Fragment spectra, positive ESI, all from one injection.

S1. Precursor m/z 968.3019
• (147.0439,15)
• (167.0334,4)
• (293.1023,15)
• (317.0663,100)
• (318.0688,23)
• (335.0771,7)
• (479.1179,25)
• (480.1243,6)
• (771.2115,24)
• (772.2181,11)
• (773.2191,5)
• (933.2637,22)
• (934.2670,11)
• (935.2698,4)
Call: Ion formula probably C43H54NO24+. Confidence 0.54. RT 298 s.
Annotated peaks: 934.2670: C42H48NO23+ (loss of CH6O); 933.2637: C43H49O23+ (loss of H2O + NH3); 771.2115: C37H39O18+ (loss of C6H15NO6); 479.1179: C22H23O12+; 335.0771: C16H15O8+; 317.0663: C16H13O7+; 293.1023: C15H17O6+; 167.0334: C8H7O4+; 147.0439: C9H7O2+

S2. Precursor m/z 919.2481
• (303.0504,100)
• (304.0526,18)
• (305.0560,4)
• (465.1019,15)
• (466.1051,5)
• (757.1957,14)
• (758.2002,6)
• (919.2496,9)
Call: [M]+ of C42H47O23; a weak lead is Delphinidin-3-coumaroyl rutinoside-5-glucoside, CC1OC(OCC2OC(Oc3cc4c(OC5OC(CO)C(O)C(O)C5O)cc(O)cc4[o+]c3-c3cc(O)c(O)c(O)c3)C(O)C(O)C2O)C(O)C(O)C1OC(=O)C=Cc1ccc(O)cc1 or something close to it. Likely class: Flavonoids. Confidence 0.54. RT 288 s.
Annotated peaks: 919.2496: precursor; 757.1957: C36H37O18+ (loss of C6H10O5); 465.1019: C21H21O12+; 303.0504: C15H11O7+
Possible structures for C42H47O23 [M]+ (probability): Delphinidin-3-coumaroyl rutinoside-5-glucoside, CC1OC(OCC2OC(Oc3cc4c(OC5OC(CO)C(O)C(O)C5O)cc(O)cc4[o+]c3-c3cc(O)c(O)c(O)c3)C(O)C(O)C2O)C(O)C(O)C1OC(=O)C=Cc1ccc(O)cc1 0.54; CC1OC(OCC2OC(Oc3cc4c(OC5OC(CO)C(O)C(O)C5O)cc(O)cc4[o+]c3-c3cc(O)c(O)c(O)c3)C(O)C(O)C2O)C(O)C(OC(=O)C=Cc2ccc(O)cc2)C1O 0.04; something else 0.42

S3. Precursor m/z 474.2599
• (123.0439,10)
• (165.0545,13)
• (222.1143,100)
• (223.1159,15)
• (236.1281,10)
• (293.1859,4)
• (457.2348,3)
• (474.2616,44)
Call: [M+H]+ of C25H35N3O6, probably Di-dihydrocaffeoyl spermidine, O=C(CCc1ccc(O)c(O)c1)NCCCCNCCCNC(=O)CCc1ccc(O)c(O)c1. Likely class: Phenols. Confidence 0.80. RT 271 s.
Annotated peaks: 474.2616: precursor; 293.1859: C16H25N2O3+ (loss of C9H11NO3); 236.1281: C13H18NO3+; 165.0545: C9H9O3+; 123.0439: C7H7O2+
Possible structures for C25H35N3O6 [M+H]+ (probability): Di-dihydrocaffeoyl spermidine, O=C(CCc1ccc(O)c(O)c1)NCCCCNCCCNC(=O)CCc1ccc(O)c(O)c1 0.80; NCCCCN(CCCNC(=O)CCc1ccc(O)c(O)c1)C(=O)CCc1ccc(O)c(O)c1 0.06; NCCCNCCCCN(C(=O)CCc1ccc(O)c(O)c1)C(=O)CCc1ccc(O)c(O)c1 0.03; NCCCN(CCCCNC(=O)CCc1ccc(O)c(O)c1)C(=O)CCc1ccc(O)c(O)c1 0.03; something else 0.08

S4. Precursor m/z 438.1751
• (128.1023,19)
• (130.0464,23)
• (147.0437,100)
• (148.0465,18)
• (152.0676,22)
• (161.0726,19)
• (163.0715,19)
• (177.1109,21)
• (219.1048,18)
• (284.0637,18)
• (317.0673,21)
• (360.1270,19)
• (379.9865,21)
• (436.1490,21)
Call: Ion formula probably C21H28NO9+. A better scan would help confirm this. Confidence 0.75. RT 279 s.
Annotated peaks: 360.1270: C15H22NO9+ (loss of C6H6); 177.1109: C8H17O4+; 147.0437: C9H7O2+

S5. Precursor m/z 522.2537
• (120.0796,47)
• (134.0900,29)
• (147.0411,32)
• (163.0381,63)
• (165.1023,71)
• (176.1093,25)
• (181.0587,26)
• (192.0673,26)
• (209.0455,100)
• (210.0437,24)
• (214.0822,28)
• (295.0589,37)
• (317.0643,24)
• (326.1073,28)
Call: Ion formula probably C24H36N5O8+. A better scan would help confirm this. Confidence 0.67. RT 271 s.
Annotated peaks: 326.1073: C12H16N5O6+ (loss of C12H20O2); 317.0643: C16H13O7+; 214.0822: C8H12N3O4+; 165.1023: C9H13N2O+; 163.0381: C9H7O3+; 147.0411: C4H7N2O4+; 120.0796: C8H10N+
Possible structures for C24H35N5O8 [M+H]+ (probability): CC(C)C(NC(=O)C(CCC(=O)O)NC(=O)C(CCC(N)=O)NC(=O)C(N)Cc1ccccc1)C(=O)O (in silico) 0.13; something else 0.87

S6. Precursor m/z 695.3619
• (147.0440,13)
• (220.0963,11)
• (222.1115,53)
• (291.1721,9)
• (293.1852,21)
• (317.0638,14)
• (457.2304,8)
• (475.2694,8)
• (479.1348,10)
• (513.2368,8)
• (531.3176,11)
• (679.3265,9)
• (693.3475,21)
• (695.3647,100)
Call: Ion formula probably C37H51N4O9+. Confidence 0.63. RT 301 s.
Annotated peaks: 695.3647: precursor; 513.2368: C26H33N4O7+ (loss of C11H18O2); 479.1348: C26H23O9+; 293.1852: C16H25N2O3+; 222.1115: C12H16NO3+; 220.0963: C12H14NO3+; 147.0440: C9H7O2+
Possible structures for C37H50N4O9 [M+H]+ (probability): O=C(CCc1ccc(O)c(O)c1)NCCCNCCCCN(CCCNC(=O)CCc1ccc(O)c(O)c1)C(=O)CCc1ccc(O)c(O)c1 (in silico) 0.08; NCCCN(CCCCN(CCCNC(=O)CCc1ccc(O)c(O)c1)C(=O)CCc1ccc(O)c(O)c1)C(=O)CCc1ccc(O)c(O)c1 0.07; something else 0.85

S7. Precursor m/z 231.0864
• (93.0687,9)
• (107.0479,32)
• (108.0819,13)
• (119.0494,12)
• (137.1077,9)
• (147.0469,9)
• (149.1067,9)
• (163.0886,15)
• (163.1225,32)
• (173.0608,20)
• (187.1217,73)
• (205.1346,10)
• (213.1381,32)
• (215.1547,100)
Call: Low-mass fragments fit 108.0819 C7H10N+. RT 283 s.

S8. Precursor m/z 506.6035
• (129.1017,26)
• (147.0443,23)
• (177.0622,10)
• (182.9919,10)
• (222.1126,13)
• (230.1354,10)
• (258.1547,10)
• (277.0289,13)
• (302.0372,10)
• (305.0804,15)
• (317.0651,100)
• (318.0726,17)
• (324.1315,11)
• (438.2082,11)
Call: No annotation. RT 298 s.

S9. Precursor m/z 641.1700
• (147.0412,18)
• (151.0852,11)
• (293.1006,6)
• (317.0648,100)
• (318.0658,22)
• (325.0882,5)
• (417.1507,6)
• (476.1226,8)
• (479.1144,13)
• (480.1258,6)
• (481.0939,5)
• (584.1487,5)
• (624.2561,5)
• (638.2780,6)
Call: Likely formula C28H32O17 ([M+H]+, ion C28H33O17+). Likely class: Flavonoids. Confidence 0.71. RT 296 s.
Annotated peaks: 481.0939: C21H21O13+ (loss of C7H12O4); 479.1144: C22H23O12+ (loss of C6H10O5); 417.1507: C22H25O8+; 325.0882: C22H13O3+; 317.0648: C16H13O7+; 293.1006: C15H17O6+

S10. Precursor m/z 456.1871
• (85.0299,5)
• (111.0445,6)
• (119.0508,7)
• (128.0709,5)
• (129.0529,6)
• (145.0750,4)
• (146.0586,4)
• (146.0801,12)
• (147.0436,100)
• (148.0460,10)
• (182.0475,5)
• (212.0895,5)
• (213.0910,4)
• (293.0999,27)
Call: Likely formula C21H29NO10 ([M+H]+, ion C21H30NO10+). Confidence 0.72. RT 278 s.
Annotated peaks: 293.0999: C15H17O6+ (loss of C6H13NO4); 213.0910: C14H13O2+; 147.0436: C9H7O2+; 146.0801: C6H12NO3+; 146.0586: C9H8NO+; 128.0709: C6H10NO2+; 111.0445: C6H7O2+

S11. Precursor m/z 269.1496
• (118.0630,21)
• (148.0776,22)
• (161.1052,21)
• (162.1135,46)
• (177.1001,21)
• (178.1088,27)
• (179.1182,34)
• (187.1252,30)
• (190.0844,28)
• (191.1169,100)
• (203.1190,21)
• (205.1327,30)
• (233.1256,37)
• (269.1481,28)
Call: Ion formula probably C13H21N2O4+. Confidence 0.58. RT 269 s.
Annotated peaks: 269.1481: precursor; 205.1327: C12H17N2O+ (loss of CH2O2 + H2O); 203.1190: C12H15N2O+ (loss of CH6O3); 191.1169: C11H15N2O+ (loss of C2H6O3); 179.1182: C10H15N2O+ (loss of C3H6O3); 162.1135: C7H16NO3+ (loss of C6H5NO)
Possible structures for C13H20N2O4 [M+H]+ (probability): [O-][N+]1(CC(O)CO)CC[N+]([O-])(c2ccccc2)CC1 0.38; something else 0.62

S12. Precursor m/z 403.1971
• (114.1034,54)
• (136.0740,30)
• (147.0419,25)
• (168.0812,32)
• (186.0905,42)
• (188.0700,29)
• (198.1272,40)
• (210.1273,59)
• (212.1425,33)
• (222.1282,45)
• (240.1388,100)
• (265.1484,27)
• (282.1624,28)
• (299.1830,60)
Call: Formula candidates: C20H27N4O5+, score 0.24. RT 284 s.

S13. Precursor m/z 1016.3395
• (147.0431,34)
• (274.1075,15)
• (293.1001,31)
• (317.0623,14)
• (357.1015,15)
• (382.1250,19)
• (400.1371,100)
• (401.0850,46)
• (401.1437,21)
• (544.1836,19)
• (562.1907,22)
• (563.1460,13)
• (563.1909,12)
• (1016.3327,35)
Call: Ion formula probably C48H58NO23+. Confidence 0.73. RT 293 s.
Annotated peaks: 1016.3327: precursor; 563.1909: C31H31O10+; 563.1460: C19H31O19+; 562.1907: C27H32NO12+; 401.1437: C18H25O10+; 401.0850: C20H17O9+; 400.1371: C21H22NO7+; 357.1015: C12H21O12+; 293.1001: C15H17O6+; 274.1075: C15H16NO4+; 147.0431: C9H7O2+

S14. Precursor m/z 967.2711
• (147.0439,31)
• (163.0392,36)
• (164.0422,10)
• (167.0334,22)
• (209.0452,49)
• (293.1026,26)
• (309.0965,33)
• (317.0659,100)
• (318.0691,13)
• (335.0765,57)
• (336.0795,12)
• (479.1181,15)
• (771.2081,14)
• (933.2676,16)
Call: Likely formula C43H50O25 ([M+H]+, ion C43H51O25+). Confidence 0.79. RT 291 s.
Annotated peaks: 771.2081: C37H39O18+ (loss of C6H12O7); 479.1181: C22H23O12+; 335.0765: C16H15O8+; 317.0659: C16H13O7+; 309.0965: C15H17O7+; 293.1026: C15H17O6+; 209.0452: C10H9O5+; 167.0334: C8H7O4+; 163.0392: C9H7O3+; 147.0439: C9H7O2+

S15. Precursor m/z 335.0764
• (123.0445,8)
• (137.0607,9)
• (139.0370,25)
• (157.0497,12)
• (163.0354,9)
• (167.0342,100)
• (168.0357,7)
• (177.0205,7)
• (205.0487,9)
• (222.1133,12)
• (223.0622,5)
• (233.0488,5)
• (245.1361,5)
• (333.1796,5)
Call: Likely formula C16H14O8 ([M+H]+, ion C16H15O8+). Confidence 0.81. RT 275 s.
Annotated peaks: 205.0487: C11H9O4+ (loss of C5H6O4); 167.0342: C8H7O4+ (loss of C8H8O4); 157.0497: C7H9O4+ (loss of C9H6O4); 137.0607: C8H9O2+ (loss of C8H6O6); 123.0445: C7H7O2+

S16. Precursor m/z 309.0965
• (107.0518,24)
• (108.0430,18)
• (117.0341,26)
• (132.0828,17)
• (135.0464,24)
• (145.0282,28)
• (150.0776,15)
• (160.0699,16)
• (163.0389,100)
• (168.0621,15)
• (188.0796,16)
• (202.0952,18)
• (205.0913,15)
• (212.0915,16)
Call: Ion formula C15H17O7+; adduct and structure open. A better scan would help confirm this. Much of the strong signal is not assigned to this ion. RT 274 s.

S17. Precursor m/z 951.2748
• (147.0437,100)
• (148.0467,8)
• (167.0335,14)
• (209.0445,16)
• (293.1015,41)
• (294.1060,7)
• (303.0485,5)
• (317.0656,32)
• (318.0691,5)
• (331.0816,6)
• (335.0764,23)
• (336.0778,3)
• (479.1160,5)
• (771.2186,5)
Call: Likely formula C43H50O24 ([M+H]+, ion C43H51O24+). Likely class: Flavonoids. Confidence 0.80. RT 298 s.
Annotated peaks: 335.0764: C16H15O8+; 331.0816: C17H15O7+; 317.0656: C16H13O7+; 303.0485: C15H11O7+; 293.1015: C15H17O6+; 209.0445: C10H9O5+; 167.0335: C8H7O4+; 147.0437: C9H7O2+

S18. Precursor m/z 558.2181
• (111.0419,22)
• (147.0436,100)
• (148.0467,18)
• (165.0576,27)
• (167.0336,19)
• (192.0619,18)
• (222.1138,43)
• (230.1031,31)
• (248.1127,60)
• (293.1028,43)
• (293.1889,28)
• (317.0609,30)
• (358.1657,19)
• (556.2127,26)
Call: Ion formula probably C25H36NO13+. Confidence 0.56. RT 282 s.
Annotated peaks: 358.1657: C20H24NO5+; 293.1889: C21H25O+; 293.1028: C15H17O6+; 248.1127: C10H18NO6+; 230.1031: C10H16NO5+; 222.1138: C12H16NO3+; 167.0336: C8H7O4+; 147.0436: C9H7O2+

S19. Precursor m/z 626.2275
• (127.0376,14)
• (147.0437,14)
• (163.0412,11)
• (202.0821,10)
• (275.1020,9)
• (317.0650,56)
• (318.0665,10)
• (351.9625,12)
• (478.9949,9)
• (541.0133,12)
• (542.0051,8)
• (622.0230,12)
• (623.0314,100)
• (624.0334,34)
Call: Ion formula probably C25H40NO17+. A better scan would help confirm this. Much of the strong signal is not assigned to this ion. RT 268 s.

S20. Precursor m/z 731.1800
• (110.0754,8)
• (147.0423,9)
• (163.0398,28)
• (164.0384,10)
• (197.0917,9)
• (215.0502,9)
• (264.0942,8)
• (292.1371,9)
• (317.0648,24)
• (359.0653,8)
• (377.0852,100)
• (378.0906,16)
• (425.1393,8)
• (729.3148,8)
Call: Ion formula probably C32H36NaO18+. Confidence 0.60. RT 270 s.
Annotated peaks: 425.1393: C18H26NaO10+; 163.0398: C9H7O3+; 147.0423: C7H8NaO2+

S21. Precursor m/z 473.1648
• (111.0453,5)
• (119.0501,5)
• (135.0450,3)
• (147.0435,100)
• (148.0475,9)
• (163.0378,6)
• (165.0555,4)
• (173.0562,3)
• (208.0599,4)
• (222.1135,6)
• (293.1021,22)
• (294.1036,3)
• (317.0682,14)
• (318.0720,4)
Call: Likely formula C21H28O12 ([M+H]+, ion C21H29O12+). Confidence 0.89. RT 287 s.
Annotated peaks: 293.1021: C15H17O6+ (loss of C6H12O6); 165.0555: C9H9O3+; 163.0378: C9H7O3+; 147.0435: C9H7O2+; 119.0501: C8H7O+
Possible structures for C21H28O12 [M+H]+ (probability): CC1OC(OCC2OC(O)C(O)C(O)C2O)C(O)C(O)C1OC(=O)C=Cc1ccc(O)cc1 (in silico) 0.10; CC1OC(OCC2OC(O)C(O)C(O)C2O)C(OC(=O)C=Cc2ccc(O)cc2)C(O)C1O (in silico) 0.05; something else 0.85

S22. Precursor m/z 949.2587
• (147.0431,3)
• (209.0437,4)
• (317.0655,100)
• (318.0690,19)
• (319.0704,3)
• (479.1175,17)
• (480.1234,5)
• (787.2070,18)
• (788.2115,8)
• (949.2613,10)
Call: [M]+ of C43H49O24; a weak lead is COc1cc(-c2[o+]c3cc(O)cc(OC4OC(CO)C(O)C(O)C4O)c3cc2OC2OC(COC3OC(C)C(OC(=O)C=Cc4ccc(O)c(O)c4)C(O)C3O)C(O)C(O)C2O)cc(O)c1O or something close to it. Likely class: Flavonoids. Confidence 0.53. RT 288 s.
Annotated peaks: 949.2613: precursor; 787.2070: C37H39O19+ (loss of C6H10O5); 479.1175: C22H23O12+; 317.0655: C16H13O7+
Possible structures for C43H49O24 [M]+ (probability): COc1cc(-c2[o+]c3cc(O)cc(OC4OC(CO)C(O)C(O)C4O)c3cc2OC2OC(COC3OC(C)C(OC(=O)C=Cc4ccc(O)c(O)c4)C(O)C3O)C(O)C(O)C2O)cc(O)c1O 0.38; COc1cc(-c2[o+]c3cc(O)cc(OC4OC(CO)C(O)C(O)C4O)c3cc2OC2OC(COC3OC(C)C(O)C(O)C3O)C(O)C(OC(=O)C=Cc3ccc(O)c(O)c3)C2O)cc(O)c1O 0.06; something else 0.56

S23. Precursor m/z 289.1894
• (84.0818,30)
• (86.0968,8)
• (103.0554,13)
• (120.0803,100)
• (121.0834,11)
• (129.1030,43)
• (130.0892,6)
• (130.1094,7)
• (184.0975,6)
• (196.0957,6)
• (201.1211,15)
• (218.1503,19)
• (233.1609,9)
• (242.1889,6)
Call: Formula candidates: C17H25N2O2+, score 0.16. Low-mass fragments fit 129.1030 C6H13N2O+, 86.0968 C5H12N+, 84.0818 C5H10N+. Often a marker: 84.0818 (lysine or pipecolate immonium); isomers are possible. RT 273 s.

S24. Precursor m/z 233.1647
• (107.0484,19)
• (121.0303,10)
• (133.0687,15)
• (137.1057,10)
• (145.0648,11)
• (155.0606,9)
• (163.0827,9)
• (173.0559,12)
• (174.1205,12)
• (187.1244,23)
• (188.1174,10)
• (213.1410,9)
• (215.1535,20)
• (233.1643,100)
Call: Ion formula probably C14H21N2O+. RT 285 s.

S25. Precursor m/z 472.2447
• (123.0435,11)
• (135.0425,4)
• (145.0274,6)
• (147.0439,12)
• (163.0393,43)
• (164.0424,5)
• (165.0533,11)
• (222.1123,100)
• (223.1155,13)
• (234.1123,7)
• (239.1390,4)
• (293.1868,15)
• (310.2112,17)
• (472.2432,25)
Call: [M+H]+ of C25H33N3O6; best candidate, uncertain: O=C(C=Cc1ccc(O)c(O)c1)NCCCCNCCCNC(=O)CCc1ccc(O)c(O)c1. Likely class: Phenols. Confidence 0.61. RT 280 s.
Annotated peaks: 472.2432: precursor; 310.2112: C16H28N3O3+ (loss of C9H6O3); 293.1868: C16H25N2O3+ (loss of C9H9NO3); 234.1123: C13H16NO3+; 222.1123: C12H16NO3+; 163.0393: C9H7O3+; 147.0439: C9H7O2+; 145.0274: C9H5O2+; 123.0435: C7H7O2+
Possible structures for C25H33N3O6 [M+H]+ (probability): O=C(C=Cc1ccc(O)c(O)c1)NCCCCNCCCNC(=O)CCc1ccc(O)c(O)c1 0.61; something else 0.39

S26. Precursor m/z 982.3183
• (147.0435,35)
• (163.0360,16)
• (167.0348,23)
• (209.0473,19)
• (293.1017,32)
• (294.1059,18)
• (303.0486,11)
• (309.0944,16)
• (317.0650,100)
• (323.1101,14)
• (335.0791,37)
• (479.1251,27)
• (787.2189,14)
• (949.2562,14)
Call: Ion formula probably C44H56NO24+. Another ion of the same compound would help confirm this. Confidence 0.84. RT 292 s.
Annotated peaks: 323.1101: C16H19O7+; 317.0650: C16H13O7+; 309.0944: C15H17O7+; 303.0486: C15H11O7+; 293.1017: C15H17O6+; 167.0348: C8H7O4+; 147.0435: C9H7O2+

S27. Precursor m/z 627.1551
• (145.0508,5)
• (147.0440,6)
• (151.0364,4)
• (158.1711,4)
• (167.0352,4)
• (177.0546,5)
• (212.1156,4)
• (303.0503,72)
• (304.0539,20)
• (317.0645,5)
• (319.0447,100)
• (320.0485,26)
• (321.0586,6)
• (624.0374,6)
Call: [M+H]+ of C27H30O17; a weak lead is O=c1c(OC2OC(CO)C(OC3OC(CO)C(O)C(O)C3O)C(O)C2O)c(-c2ccc(O)c(O)c2)oc2cc(O)cc(O)c12 or something close to it. Confidence 0.55. RT 293 s.
Annotated peaks: 321.0586: C15H13O8+; 319.0447: C15H11O8+; 317.0645: C16H13O7+; 303.0503: C15H11O7+; 177.0546: C10H9O3+; 147.0440: C9H7O2+

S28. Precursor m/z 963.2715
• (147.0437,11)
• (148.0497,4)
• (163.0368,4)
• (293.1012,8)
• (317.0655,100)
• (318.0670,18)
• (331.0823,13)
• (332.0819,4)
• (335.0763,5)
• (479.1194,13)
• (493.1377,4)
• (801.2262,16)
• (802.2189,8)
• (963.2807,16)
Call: [M]+ of C44H51O24; a weak lead is COc1cc(C=CC(=O)OC2C(C)OC(OCC3OC(Oc4cc5c(OC6OC(CO)C(O)C(O)C6O)cc(O)cc5[o+]c4-c4cc(O)c(O)c(OC)c4)C(O)C(O)C3O)C(O)C2O)ccc1O or something close to it. Likely class: Flavonoids. Confidence 0.52. RT 294 s.
Annotated peaks: 963.2807: precursor; 479.1194: C22H23O12+; 335.0763: C16H15O8+; 331.0823: C17H15O7+; 317.0655: C16H13O7+; 293.1012: C15H17O6+; 147.0437: C9H7O2+
Possible structures for C44H51O24 [M]+ (probability): COc1cc(C=CC(=O)OC2C(C)OC(OCC3OC(Oc4cc5c(OC6OC(CO)C(O)C(O)C6O)cc(O)cc5[o+]c4-c4cc(O)c(O)c(OC)c4)C(O)C(O)C3O)C(O)C2O)ccc1O 0.33; COc1ccc(C=CC(=O)OC2C(C)OC(OCC3OC(Oc4cc5c(OC6OC(CO)C(O)C(O)C6O)cc(O)cc5[o+]c4-c4cc(O)c(O)c(OC)c4)C(O)C(O)C3O)C(O)C2O)cc1O 0.04; COc1cc(C=CC(=O)OC2C(O)C(C)OC(OC3C(CO)OC(Oc4cc5c(OC6OC(CO)C(O)C(O)C6O)cc(O)cc5[o+]c4-c4cc(O)c(O)c(OC)c4)C(O)C3O)C2O)ccc1O 0.04; something else 0.59

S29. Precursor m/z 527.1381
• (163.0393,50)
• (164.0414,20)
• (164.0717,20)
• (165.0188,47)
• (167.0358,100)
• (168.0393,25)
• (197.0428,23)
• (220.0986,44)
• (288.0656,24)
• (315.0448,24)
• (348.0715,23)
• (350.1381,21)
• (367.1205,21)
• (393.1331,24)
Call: Ion formula probably C23H27O14+. A better scan would help confirm this. Much of the strong signal is not assigned to this ion. RT 268 s.

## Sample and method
Organism: Solanum tuberosum
Instrument: maXis Impact
Flesh color: Purple
Material: potato tuber
Strain: All Blue
Treatment: Fries
Method: C18 reversed-phase, positive polarity, maXis Impact
Study: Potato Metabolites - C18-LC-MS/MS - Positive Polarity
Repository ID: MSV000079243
